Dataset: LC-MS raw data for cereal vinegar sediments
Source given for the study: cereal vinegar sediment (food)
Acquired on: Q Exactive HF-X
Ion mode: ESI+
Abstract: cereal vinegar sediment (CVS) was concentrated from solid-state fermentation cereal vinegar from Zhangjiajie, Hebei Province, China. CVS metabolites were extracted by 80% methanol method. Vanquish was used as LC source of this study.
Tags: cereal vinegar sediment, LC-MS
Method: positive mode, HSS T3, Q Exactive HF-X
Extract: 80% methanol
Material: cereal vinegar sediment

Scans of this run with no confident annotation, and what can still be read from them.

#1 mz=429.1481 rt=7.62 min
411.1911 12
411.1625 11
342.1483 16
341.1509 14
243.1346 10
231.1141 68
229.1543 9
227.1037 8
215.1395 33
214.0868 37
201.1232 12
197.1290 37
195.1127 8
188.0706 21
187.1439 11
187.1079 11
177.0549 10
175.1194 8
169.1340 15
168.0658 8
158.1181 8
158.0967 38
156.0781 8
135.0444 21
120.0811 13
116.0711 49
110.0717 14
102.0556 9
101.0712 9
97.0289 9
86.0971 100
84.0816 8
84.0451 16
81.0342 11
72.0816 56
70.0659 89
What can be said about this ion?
Fragments with one fitting formula: 169.1340 C9H17N2O+, 168.0658 C8H10NO3+, 158.1181 C8H16NO2+, 158.0967 C11H12N+, 120.0811 C8H10N+, 116.0711 C5H10NO2+, 110.0717 C5H8N3+, 102.0556 C4H8NO2+, 101.0712 C4H9N2O+, 97.0289 C5H5O2+, 86.0971 C5H12N+, 84.0816 C5H10N+, 84.0451 C4H6NO+, 81.0342 C5H5O+, 72.0816 C4H10N+, 70.0659 C4H8N+. Commonly read as 86.0971 (leucine or isoleucine immonium), 84.0451 (glutamate or glutamine fragment), 70.0659 (proline immonium), though other structures fit. No confident formula. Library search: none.

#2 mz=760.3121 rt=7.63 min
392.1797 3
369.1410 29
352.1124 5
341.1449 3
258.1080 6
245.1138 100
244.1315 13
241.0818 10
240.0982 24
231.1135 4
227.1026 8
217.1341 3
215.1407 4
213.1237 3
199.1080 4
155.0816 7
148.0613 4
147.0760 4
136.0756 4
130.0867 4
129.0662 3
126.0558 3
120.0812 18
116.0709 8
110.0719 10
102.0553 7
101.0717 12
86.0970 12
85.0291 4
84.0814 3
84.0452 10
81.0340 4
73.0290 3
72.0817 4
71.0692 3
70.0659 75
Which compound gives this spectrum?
Fragments with one fitting formula: 120.0812 C8H10N+, 116.0709 C5H10NO2+, 110.0719 C5H8N3+, 102.0553 C4H8NO2+, 101.0717 C4H9N2O+, 86.0970 C5H12N+, 84.0452 C4H6NO+, 70.0659 C4H8N+. Commonly read as 120.0812 (phenylalanine immonium), 70.0659 (proline immonium), though other structures fit. No confident formula. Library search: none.

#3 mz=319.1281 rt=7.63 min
319.1296 100 C16H19N2O5+ precursor
302.1425 7
302.1054 7
301.1195 44 C16H17N2O4+ loss of H2O
284.0929 7 C16H14NO4+ loss of H2O + NH3
277.1758 7
274.1040 7
273.1260 30
260.1486 8
259.1086 45 C14H15N2O3+ loss of C2H4O2
255.1351 50
254.0821 8 C15H12NO3+ loss of CH7NO2
230.0827 15 C13H12NO3+ loss of C3H7NO2
209.1290 59
208.0970 15 C11H14NO3+
204.1001 7
202.0871 26 C12H12NO2+
194.1180 36 C11H16NO2+
194.0836 9
186.0916 11 C12H12NO+
176.0712 45 C10H10NO2+
166.1234 7 C10H16NO+
160.1239 9
159.1213 9
158.1179 16
148.0763 7 C9H10NO+
144.1023 23 C7H14NO2+
134.0603 7 C8H8NO+
124.0399 24 C6H6NO2+
121.0655 11 C8H9O+
116.0711 15 C5H10NO2+
109.0289 12 C6H5O2+
95.0498 28 C6H7O+
86.0972 22 C5H12N+
81.0345 7 C5H5O+
70.0659 35 C4H8N+
What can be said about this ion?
Tentative composition C16H19N2O5+. A better scan would help confirm this. Estimated probability 0.67.

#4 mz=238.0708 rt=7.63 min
238.0727 63 C11H12NO5+ precursor
221.0446 6 C11H9O5+ loss of NH3
220.1342 70
220.0976 23
220.0613 10 C11H10NO4+ loss of H2O
210.1116 6
210.0762 4 C10H12NO4+ loss of CO
197.1294 15
195.1136 4
192.1390 6
192.1028 30
192.0664 27 C10H10NO3+ loss of CH2O2
178.1064 5
178.0869 6
177.0551 13 C10H9O3+ loss of CH3NO2
176.0713 4 C10H10NO2+ loss of CH2O3
166.0866 4 C9H12NO2+ loss of C2O3
164.1075 4
164.0708 15 C9H10NO2+ loss of C2H2O3
161.0599 4 C10H9O2+ loss of CH3NO3
142.0507 6 C6H8NO3+ loss of C5H4O2
139.0369 17
138.0919 17 C8H12NO+ loss of C3O4
125.0603 20 C7H9O2+
125.0239 12 C6H5O3+
124.0763 29 C7H10NO+
124.0399 10 C6H6NO2+
120.0812 7 C8H10N+
114.0555 4 C5H8NO2+
110.0605 4 C6H8NO+
109.0290 100 C6H5O2+
86.0608 21 C4H8NO+
84.0452 10 C4H6NO+
81.0341 11 C5H5O+
72.0816 6
70.0660 6 C4H8N+
Identity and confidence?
Ion C11H12NO5+, likely [M+H]+ of C11H11NO5; structure open. Estimated probability 0.82.

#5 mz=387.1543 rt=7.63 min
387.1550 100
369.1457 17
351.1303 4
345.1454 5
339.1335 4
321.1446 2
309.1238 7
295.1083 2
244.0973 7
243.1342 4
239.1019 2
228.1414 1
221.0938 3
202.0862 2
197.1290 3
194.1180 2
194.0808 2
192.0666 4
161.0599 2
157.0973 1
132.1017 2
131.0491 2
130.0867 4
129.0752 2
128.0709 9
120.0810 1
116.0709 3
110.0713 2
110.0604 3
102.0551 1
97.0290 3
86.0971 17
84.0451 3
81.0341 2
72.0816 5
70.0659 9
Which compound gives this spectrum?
Neutral losses: H2O to 369.1457, C2H2O to 345.1454. Formula candidates: C20H23N2O6+ (score 0.82, explains 79%). Top candidate: [M+H]+ of C20H22N2O6. If C20H23N2O6+: assigned ions: 369.1457 C20H21N2O5+, 345.1454 C18H21N2O5+, 309.1238 C18H17N2O3+, 295.1083 C17H15N2O3+, 244.0973 C14H14NO3+, 221.0938 C11H13N2O3+, 202.0862 C12H12NO2+, 197.1290 C10H17N2O2+, 194.1180 C11H16NO2+, 192.0666 C10H10NO3+, 161.0599 C10H9O2+, 157.0973 C7H13N2O2+, 132.1017 C6H14NO2+, 131.0491 C9H7O+, 130.0867 C6H12NO2+, 128.0709 C6H10NO2+, 120.0810 C8H10N+, 116.0709 C5H10NO2+, 110.0604 C6H8NO+, 102.0551 C4H8NO2+, 97.0290 C5H5O2+, 86.0971 C5H12N+, 84.0451 C4H6NO+, 81.0341 C5H5O+, 72.0816 C4H10N+, 70.0659 C4H8N+. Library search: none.

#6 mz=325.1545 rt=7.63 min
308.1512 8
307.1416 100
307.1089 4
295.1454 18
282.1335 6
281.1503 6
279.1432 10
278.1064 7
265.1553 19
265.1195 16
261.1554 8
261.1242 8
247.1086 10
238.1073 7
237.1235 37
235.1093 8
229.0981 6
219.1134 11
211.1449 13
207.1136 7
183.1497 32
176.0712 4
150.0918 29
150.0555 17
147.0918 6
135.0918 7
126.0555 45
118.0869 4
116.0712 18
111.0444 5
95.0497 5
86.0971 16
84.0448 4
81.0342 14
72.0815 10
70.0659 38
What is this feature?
Neutral losses: CH2O to 295.1454, C6H6 to 247.1086. Fragments with one fitting formula: 150.0918 C9H12NO+, 147.0918 C9H11N2+, 135.0918 C8H11N2+, 126.0555 C6H8NO2+, 116.0712 C5H10NO2+, 111.0444 C6H7O2+, 86.0971 C5H12N+, 81.0342 C5H5O+, 72.0815 C4H10N+, 70.0659 C4H8N+. Commonly read as 86.0971 (leucine or isoleucine immonium), 70.0659 (proline immonium), though other structures fit. No confident formula. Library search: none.

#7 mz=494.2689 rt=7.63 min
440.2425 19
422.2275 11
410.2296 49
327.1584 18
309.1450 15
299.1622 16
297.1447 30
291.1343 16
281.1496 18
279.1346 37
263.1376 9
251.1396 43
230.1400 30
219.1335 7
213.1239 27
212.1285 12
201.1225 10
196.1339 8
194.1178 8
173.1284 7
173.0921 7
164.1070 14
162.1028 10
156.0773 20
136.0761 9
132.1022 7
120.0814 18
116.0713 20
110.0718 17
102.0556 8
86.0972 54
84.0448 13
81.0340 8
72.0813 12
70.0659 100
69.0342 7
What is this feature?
Tentative composition C24H37N4O7+. The selected precursor is its M+1 isotope peak. Estimated probability 0.52.

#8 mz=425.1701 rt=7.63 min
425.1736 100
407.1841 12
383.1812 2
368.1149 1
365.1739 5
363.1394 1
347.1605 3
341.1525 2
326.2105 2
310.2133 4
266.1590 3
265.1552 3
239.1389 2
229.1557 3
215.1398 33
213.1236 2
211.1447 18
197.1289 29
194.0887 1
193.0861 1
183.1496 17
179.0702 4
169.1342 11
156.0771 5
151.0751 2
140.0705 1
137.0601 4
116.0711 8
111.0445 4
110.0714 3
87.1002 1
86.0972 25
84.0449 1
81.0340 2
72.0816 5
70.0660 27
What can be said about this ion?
Fragments with one fitting formula: 169.1342 C9H17N2O+, 156.0771 C6H10N3O2+, 116.0711 C5H10NO2+, 111.0445 C6H7O2+, 110.0714 C5H8N3+, 86.0972 C5H12N+, 81.0340 C5H5O+, 72.0816 C4H10N+, 70.0660 C4H8N+. Commonly read as 86.0972 (leucine or isoleucine immonium), 70.0660 (proline immonium), though other structures fit. Formula candidates: C15H29N4O8S+ (score 0.13, explains 87%). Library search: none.

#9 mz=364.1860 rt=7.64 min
364.1893 78 C18H26N3O5+ precursor
346.1713 3
346.1256 4
320.1611 7 C16H22N3O4+ loss of C2H4O
318.1816 2
318.1391 3
304.1184 2
269.1502 36 C13H21N2O4+ loss of C5H5NO
267.1348 3
249.1237 11 C13H17N2O3+
222.1341 3
221.1292 100 C12H17N2O2+
220.1142 2
216.0664 3
203.0820 11 C11H11N2O2+
166.0871 6 C9H12NO2+
163.0875 10 C9H11N2O+
155.0906 4
154.0869 6 C8H12NO2+
136.0397 20 C7H6NO2+
120.0813 9 C8H10N+
116.0711 8 C5H10NO2+
86.0971 4 C5H12N+
84.0449 3
81.0340 2
72.0814 2
70.0660 8 C4H8N+
Identity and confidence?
Tentative composition C18H26N3O5+. The call may need more than this one scan. Estimated probability 0.67.
Chance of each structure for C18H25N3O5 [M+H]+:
- Thr-Pro-Phe, CC(O)C(N)C(=O)N1CCCC1C(=O)NC(Cc1ccccc1)C(=O)O, p=0.45
- something else, p=0.55

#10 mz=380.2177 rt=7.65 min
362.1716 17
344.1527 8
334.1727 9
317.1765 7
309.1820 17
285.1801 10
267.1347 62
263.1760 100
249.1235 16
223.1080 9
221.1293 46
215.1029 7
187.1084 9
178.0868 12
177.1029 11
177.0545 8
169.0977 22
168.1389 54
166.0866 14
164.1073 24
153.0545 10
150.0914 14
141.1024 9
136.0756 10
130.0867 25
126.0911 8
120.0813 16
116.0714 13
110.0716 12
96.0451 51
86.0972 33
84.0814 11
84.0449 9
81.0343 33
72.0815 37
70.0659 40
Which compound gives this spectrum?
Formula candidates: C19H30N3O5+ (score 0.71, explains 92%). Top candidate: [M+H]+ of C19H29N3O5. If C19H30N3O5+: peaks explained: 309.1820 C16H25N2O4+, 267.1347 C13H19N2O4+, 263.1760 C15H23N2O2+, 249.1235 C13H17N2O3+, 223.1080 C11H15N2O3+, 221.1293 C12H17N2O2+, 215.1029 C9H15N2O4+, 187.1084 C8H15N2O3+, 178.0868 C10H12NO2+, 177.1029 C10H13N2O+, 177.0545 C10H9O3+, 169.0977 C8H13N2O2+, 168.1389 C10H18NO+, 166.0866 C9H12NO2+, 164.1073 C10H14NO+, 153.0545 C8H9O3+, 150.0914 C9H12NO+, 141.1024 C7H13N2O+, 136.0756 C8H10NO+, 130.0867 C6H12NO2+, 126.0911 C7H12NO+, 120.0813 C8H10N+, 116.0714 C5H10NO2+, 110.0716 C5H8N3+, 96.0451 C5H6NO+, 86.0972 C5H12N+, 84.0814 C5H10N+, 84.0449 C4H6NO+, 81.0343 C5H5O+, 72.0815 C4H10N+, 70.0659 C4H8N+. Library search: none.

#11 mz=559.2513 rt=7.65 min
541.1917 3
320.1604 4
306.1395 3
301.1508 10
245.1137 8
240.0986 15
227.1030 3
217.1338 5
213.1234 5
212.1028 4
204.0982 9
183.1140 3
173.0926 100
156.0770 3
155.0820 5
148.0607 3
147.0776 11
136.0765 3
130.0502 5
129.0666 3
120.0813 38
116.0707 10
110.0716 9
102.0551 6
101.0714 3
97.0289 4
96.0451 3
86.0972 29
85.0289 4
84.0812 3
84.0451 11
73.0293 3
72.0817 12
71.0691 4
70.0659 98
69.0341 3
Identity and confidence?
Fragments with one fitting formula: 173.0926 C7H13N2O3+, 130.0502 C5H8NO3+, 120.0813 C8H10N+, 116.0707 C5H10NO2+, 110.0716 C5H8N3+, 102.0551 C4H8NO2+, 86.0972 C5H12N+, 84.0451 C4H6NO+, 70.0659 C4H8N+. Commonly read as 120.0813 (phenylalanine immonium), 86.0972 (leucine or isoleucine immonium), 70.0659 (proline immonium), though other structures fit. No confident formula. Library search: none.

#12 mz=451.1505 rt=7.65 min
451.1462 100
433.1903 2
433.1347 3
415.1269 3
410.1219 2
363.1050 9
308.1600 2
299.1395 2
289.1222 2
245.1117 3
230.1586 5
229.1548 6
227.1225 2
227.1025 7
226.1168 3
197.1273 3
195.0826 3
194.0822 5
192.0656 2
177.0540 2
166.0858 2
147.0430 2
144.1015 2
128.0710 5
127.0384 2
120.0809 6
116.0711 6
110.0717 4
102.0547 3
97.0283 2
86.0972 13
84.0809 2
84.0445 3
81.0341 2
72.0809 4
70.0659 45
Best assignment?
Fragments with one fitting formula: 128.0710 C6H10NO2+, 120.0809 C8H10N+, 116.0711 C5H10NO2+, 110.0717 C5H8N3+, 86.0972 C5H12N+, 84.0809 C5H10N+, 84.0445 C4H6NO+, 72.0809 C4H10N+, 70.0659 C4H8N+. Commonly read as 86.0972 (leucine or isoleucine immonium), 70.0659 (proline immonium), though other structures fit. No confident formula. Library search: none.

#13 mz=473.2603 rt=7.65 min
455.1974 6
340.1884 8 C16H26N3O5+
328.1962 5
259.1304 14 C11H19N2O5+
245.1115 9
241.1188 100 C11H17N2O4+
240.0988 3
231.1345 9 C10H19N2O4+
227.1762 4 C12H23N2O2+
227.1400 6 C11H19N2O3+
217.1186 6 C9H17N2O4+
215.1397 14 C10H19N2O3+
214.1081 5 C10H16NO4+
213.1241 6 C10H17N2O3+
211.1452 3
209.0929 5 C10H13N2O3+
199.1810 9 C11H23N2O+
181.0979 6 C9H13N2O2+
173.0925 6 C7H13N2O3+
148.0606 5 C5H10NO4+
147.0774 3
144.1024 66 C7H14NO2+
128.0710 17 C6H10NO2+
120.0812 10 C8H10N+
116.0712 37 C5H10NO2+
110.0717 6 C5H8N3+
102.0557 11 C4H8NO2+
97.0290 3
87.1006 3
86.0972 41 C5H12N+
84.0815 3
84.0449 10 C4H6NO+
81.0341 4 C5H5O+
74.0608 4 C3H8NO+
72.0816 54 C4H10N+
70.0659 70 C4H8N+
Best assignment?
Ion C21H37N4O8+, likely [M+H]+ of C21H36N4O8; structure open. Estimated probability 0.84.

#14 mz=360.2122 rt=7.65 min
299.1518 4
263.1395 37 C14H19N2O3+ loss of C2H11NO3
245.1290 16 C14H17N2O2+
218.1374 3
217.1341 90 C13H17N2O+
213.1238 10 C10H17N2O3+
201.1236 4 C9H17N2O3+
126.0555 2
120.0812 13 C8H10N+
116.0711 21 C5H10NO2+
86.0972 4
72.0816 5 C4H10N+
70.0659 100 C4H8N+
What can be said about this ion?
Ion C16H30N3O6+, likely [M+H]+ of C16H29N3O6; structure open. Estimated probability 0.85.

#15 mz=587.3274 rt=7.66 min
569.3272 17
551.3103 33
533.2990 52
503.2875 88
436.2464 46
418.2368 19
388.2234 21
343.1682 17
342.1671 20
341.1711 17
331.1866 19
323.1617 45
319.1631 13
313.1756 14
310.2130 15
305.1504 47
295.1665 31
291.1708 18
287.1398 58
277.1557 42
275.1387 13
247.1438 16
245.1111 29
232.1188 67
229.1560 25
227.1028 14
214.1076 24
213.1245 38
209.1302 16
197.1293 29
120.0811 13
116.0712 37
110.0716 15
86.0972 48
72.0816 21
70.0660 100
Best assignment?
Neutral losses: 2 H2O to 551.3103, 3 H2O to 533.2990. Fragments with one fitting formula: 120.0811 C8H10N+, 116.0712 C5H10NO2+, 110.0716 C5H8N3+, 86.0972 C5H12N+, 72.0816 C4H10N+. Commonly read as 110.0716 (histidine immonium), 86.0972 (leucine or isoleucine immonium), though other structures fit. No confident formula. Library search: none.

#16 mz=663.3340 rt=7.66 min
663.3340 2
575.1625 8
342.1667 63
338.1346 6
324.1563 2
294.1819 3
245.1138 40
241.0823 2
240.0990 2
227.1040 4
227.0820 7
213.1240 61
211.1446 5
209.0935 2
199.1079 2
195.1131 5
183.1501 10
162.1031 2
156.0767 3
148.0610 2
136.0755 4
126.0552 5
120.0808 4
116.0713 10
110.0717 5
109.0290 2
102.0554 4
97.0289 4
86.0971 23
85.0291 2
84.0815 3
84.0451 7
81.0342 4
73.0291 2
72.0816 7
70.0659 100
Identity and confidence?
Fragments with one fitting formula: 116.0713 C5H10NO2+, 110.0717 C5H8N3+, 86.0971 C5H12N+, 84.0451 C4H6NO+, 70.0659 C4H8N+. Commonly read as 86.0971 (leucine or isoleucine immonium), 70.0659 (proline immonium), though other structures fit. No confident formula. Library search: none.
